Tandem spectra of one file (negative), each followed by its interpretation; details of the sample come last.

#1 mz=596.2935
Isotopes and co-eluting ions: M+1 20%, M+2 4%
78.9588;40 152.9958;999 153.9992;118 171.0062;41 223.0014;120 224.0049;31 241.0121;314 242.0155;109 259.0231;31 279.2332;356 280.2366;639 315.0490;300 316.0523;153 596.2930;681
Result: Composition C27H48O12P-; not identified further. Class: Glycerophospholipids. What was isolated is the M+1 isotope of that ion. tR 93 s. Energy setting: 30.

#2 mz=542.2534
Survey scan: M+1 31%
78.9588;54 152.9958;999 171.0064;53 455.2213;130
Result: Tentatively the lipid LPS 20:5 (C26H42NO9P, [M-H]-). tR 91 s. Energy setting: 30.
Peak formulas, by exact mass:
- 78.9588 O3P-
- 152.9958 C3H6O5P-
- 171.0064 C3H8O6P-
- 455.2213 C23H36O7P- loss of C3H5NO2

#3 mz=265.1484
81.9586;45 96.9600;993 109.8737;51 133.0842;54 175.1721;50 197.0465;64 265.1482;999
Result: [M-H]- of C12H26O4S; a weak lead is Dodecyl sulfate, CCCCCCCCCCCCOS(=O)(=O)O or something close to it. Class: Organic sulfuric acids and derivatives. tR 99 s. Energy setting: 30.
Ranked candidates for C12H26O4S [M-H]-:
- Dodecyl sulfate, CCCCCCCCCCCCOS(=O)(=O)O, p=0.52
- dodecan-5-yl hydrogen sulfate, CCCCCCCC(CCCC)OS(=O)(=O)O, p=0.04
- something else, p=0.44
Peak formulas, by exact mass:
- 96.9600 HO4S-
- 265.1482 C12H25O4S- (precursor)

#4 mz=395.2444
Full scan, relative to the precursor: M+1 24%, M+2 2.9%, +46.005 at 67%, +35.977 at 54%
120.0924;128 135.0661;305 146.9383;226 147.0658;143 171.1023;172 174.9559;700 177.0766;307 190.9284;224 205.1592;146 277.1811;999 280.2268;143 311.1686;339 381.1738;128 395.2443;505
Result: [M-H]- of C22H36O6; a weak lead is CC(C)(C)c1cc(CCC(=O)OCC(CO)(CO)CO)cc(C(C)(C)C)c1O or something close to it. tR 93 s. Energy setting: 30.

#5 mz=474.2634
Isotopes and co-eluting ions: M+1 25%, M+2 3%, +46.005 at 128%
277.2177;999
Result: Probably LPE 18:3, C23H42NO7P, as [M-H]-. tR 98 s. Energy setting: 30.
Peak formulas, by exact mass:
- 277.2177 C18H29O2-

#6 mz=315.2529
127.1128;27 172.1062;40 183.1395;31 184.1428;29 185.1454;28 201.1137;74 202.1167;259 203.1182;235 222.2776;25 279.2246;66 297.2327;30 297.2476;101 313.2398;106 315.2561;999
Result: Composition C18H35O4-; not identified further. A better scan would help confirm this. The spectrum may be mixed. tR 92 s. Energy setting: 30.

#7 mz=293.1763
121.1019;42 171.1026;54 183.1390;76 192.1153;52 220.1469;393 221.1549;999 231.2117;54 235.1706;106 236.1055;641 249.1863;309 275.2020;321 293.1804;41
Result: Losses from the precursor: CO2 to 249.1863. Formula candidates: C17H25O4-, score 0.88. Top candidate: [M-H]- of C17H26O4. Under C17H25O4-: main product ions: 249.1863 C16H25O2-, 235.1706 C15H23O2-, 221.1549 C14H21O2-, 183.1390 C11H19O2-, 171.1026 C9H15O3-, 121.1019 C9H13-. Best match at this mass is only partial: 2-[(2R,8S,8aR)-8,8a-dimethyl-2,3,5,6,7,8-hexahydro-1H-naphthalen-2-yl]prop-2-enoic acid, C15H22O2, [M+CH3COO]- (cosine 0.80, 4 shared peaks). The spectrum may be mixed. tR 93 s. Energy setting: 30.

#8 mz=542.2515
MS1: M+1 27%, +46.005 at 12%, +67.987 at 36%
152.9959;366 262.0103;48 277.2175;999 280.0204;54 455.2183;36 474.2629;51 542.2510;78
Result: Probably LPE 18:3, C23H42NO7P, as [M-H+HCOONa]-. This ion alone may not settle the call. tR 98 s. Energy setting: 30.
Peak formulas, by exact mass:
- 262.0103 C6H10NNaO7P-
- 277.2175 C18H29O2-
- 280.0204 C6H12NNaO8P-
- 474.2629 C23H41NO7P- loss of CHNaO2
- 542.2510 C24H42NNaO9P- (precursor)

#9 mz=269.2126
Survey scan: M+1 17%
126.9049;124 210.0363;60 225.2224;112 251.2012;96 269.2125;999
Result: Composition C16H29O3-; not identified further. Class: Fatty Acyls. tR 92 s. Energy setting: 30.
Peak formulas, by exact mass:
- 225.2224 C15H29O- loss of CO2
- 251.2012 C16H27O2- loss of H2O
- 269.2125 C16H29O3- (precursor)

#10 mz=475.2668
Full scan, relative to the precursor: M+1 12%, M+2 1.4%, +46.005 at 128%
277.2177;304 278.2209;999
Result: Composition C23H41NO7P-; not identified further. What was isolated is the M+1 isotope of that ion. tR 98 s. Energy setting: 30.

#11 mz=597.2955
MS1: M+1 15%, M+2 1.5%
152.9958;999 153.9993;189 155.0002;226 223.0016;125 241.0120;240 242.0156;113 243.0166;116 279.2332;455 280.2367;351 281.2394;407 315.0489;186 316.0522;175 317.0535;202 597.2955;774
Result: Best ion formula, uncertain: C27H48O12P-. What was isolated is the M+2 isotope of that ion. tR 95 s. Energy setting: 30.

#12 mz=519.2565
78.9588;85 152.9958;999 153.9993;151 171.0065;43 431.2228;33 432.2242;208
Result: Probably LPS 18:3, C24H42NO9P, as [M-H]-. What was isolated is the M+1 isotope of that ion. tR 95 s. Energy setting: 30.

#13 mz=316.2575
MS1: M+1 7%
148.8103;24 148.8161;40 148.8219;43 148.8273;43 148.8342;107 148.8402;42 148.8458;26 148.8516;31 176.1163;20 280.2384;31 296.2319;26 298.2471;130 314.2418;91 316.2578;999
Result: Composition C18H35O4-; not identified further. What was isolated is the M+1 isotope of that ion. tR 98 s. Energy setting: 30.

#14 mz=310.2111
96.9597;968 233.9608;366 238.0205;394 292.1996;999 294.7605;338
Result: Composition C18H29O4-; not identified further. What was isolated is the M+1 isotope of that ion. tR 95 s. Energy setting: 30.

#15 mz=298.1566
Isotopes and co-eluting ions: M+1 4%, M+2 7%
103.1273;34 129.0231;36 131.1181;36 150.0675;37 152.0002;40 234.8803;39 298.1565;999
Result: Composition C16H25O3S-; not identified further. What was isolated is the M+1 isotope of that ion. tR 94 s. Energy setting: 30.

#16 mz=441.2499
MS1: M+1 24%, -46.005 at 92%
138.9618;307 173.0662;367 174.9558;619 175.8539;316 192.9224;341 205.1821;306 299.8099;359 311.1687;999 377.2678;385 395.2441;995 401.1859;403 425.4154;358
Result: Best ion formula, uncertain: C23H37O8-. A better scan would help confirm this. Much of the strong signal is not assigned to this ion. tR 95 s. Energy setting: 30.

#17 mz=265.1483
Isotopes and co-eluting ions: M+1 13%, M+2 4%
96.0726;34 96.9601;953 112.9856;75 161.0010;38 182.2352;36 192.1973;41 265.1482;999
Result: [M-H]- of C12H26O4S; a weak lead is Dodecyl sulfate, CCCCCCCCCCCCOS(=O)(=O)O or something close to it. Class: Organic sulfuric acids and derivatives. tR 91 s. Energy setting: 30.
Ranked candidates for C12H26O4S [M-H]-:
- Dodecyl sulfate, CCCCCCCCCCCCOS(=O)(=O)O, p=0.52
- dodecan-5-yl hydrogen sulfate, CCCCCCCC(CCCC)OS(=O)(=O)O, p=0.03
- something else, p=0.45
Peak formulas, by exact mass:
- 96.9601 HO4S-
- 265.1482 C12H25O4S- (precursor)

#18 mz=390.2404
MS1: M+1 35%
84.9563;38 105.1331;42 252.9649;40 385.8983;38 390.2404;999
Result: Best ion formula, uncertain: C21H32N3O4-. A better scan would help confirm this. tR 94 s. Energy setting: 30.

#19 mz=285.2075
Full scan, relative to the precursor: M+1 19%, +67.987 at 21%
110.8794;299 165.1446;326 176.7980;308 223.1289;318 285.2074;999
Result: Best ion formula, uncertain: C16H29O4-. Much of the strong signal is not assigned to this ion. tR 96 s. Energy setting: 30.

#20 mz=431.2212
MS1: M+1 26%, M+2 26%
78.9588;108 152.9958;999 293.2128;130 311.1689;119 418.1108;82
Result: Probably LPA 18:3, C21H37O7P, as [M-H]-. tR 94 s. Energy setting: 30.
Peak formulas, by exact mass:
- 78.9588 O3P-
- 152.9958 C3H6O5P-
- 293.2128 C18H29O3-

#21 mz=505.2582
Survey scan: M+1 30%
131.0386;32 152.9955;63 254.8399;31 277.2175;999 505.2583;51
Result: Probably LPG 18:3, C24H43O9P, as [M-H]-. tR 97 s. Energy setting: 30.
Peak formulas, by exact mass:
- 152.9955 C3H6O5P-
- 277.2175 C18H29O2-
- 505.2583 C24H42O9P- (precursor)

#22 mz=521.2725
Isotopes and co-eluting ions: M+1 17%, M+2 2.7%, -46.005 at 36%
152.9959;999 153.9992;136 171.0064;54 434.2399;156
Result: Composition C24H43NO9P-; not identified further. Class: Glycerophospholipids. What was isolated is the M+1 isotope of that ion. tR 97 s. Energy setting: 30.

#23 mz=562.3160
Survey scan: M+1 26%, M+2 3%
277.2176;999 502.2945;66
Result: Ion C27H49NO9P-, likely [M+HCOO]- of C26H48NO7P; structure open. Class: Glycerophospholipids. tR 98 s. Energy setting: 30.
Peak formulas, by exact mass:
- 277.2176 C18H29O2-
- 502.2945 C25H45NO7P- loss of C2H4O2

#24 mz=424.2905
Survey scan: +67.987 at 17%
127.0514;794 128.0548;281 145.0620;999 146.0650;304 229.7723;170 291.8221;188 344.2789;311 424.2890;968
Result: Ion C23H39N2O5-, likely [M-H]- of C23H40N2O5; structure open. Class: Carboxylic acids and derivatives. What was isolated is the M+1 isotope of that ion. tR 93 s. Energy setting: 30.

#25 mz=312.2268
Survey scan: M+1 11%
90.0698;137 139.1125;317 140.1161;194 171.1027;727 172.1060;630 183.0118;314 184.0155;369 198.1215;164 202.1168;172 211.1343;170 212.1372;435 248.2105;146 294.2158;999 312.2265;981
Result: Composition C18H31O4-; not identified further. What was isolated is the M+1 isotope of that ion. tR 95 s. Energy setting: 30.

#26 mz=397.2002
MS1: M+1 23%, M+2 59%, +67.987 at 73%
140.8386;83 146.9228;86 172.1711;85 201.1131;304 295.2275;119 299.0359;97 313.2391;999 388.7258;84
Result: Formula candidates: C18H34ClO7-, score 0.12. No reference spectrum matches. tR 92 s. Energy setting: 30.

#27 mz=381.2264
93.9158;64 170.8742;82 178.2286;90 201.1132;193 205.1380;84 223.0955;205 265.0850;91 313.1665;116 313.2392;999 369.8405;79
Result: Best ion formula, uncertain: C19H34NaO6-. Class: Fatty Acyls. This ion alone may not settle the call. tR 99 s. Energy setting: 30.
Peak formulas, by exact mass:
- 201.1132 C10H17O4-
- 223.0955 C10H16NaO4-
- 313.2392 C18H33O4- loss of CHNaO2

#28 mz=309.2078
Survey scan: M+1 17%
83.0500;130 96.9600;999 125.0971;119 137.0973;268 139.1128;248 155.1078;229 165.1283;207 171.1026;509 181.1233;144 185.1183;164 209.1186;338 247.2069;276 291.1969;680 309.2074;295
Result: Composition C18H29O4-; not identified further. tR 97 s. Energy setting: 30.
Peak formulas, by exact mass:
- 83.0500 C5H7O-
- 125.0971 C8H13O-
- 137.0973 C9H13O-
- 139.1128 C9H15O-
- 155.1078 C9H15O2-
- 165.1283 C11H17O-
- 171.1026 C9H15O3-
- 181.1233 C11H17O2-
- 185.1183 C10H17O3-
- 209.1186 C12H17O3-
- 247.2069 C17H27O- loss of CH2O3
- 291.1969 C18H27O3- loss of H2O
- 309.2074 C18H29O4- (precursor)

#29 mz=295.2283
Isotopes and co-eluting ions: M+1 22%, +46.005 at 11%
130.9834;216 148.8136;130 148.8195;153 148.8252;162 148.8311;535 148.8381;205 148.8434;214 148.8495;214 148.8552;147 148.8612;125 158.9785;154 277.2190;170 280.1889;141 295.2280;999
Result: Composition C18H31O3-; not identified further. Possibly formed in the source. Much of the strong signal is not assigned to this ion. tR 90 s. Energy setting: 30.

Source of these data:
Organism or sample type: Helicoverpa armigera
MS platform: Thermo Fusion Tribrid Orbitrap
Method: negative mode
Treatment: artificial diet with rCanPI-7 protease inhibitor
Medium: artificial diet
Material: whole larvae
Time: mid response (12-24 h)
Run details: sample source: Mid
Data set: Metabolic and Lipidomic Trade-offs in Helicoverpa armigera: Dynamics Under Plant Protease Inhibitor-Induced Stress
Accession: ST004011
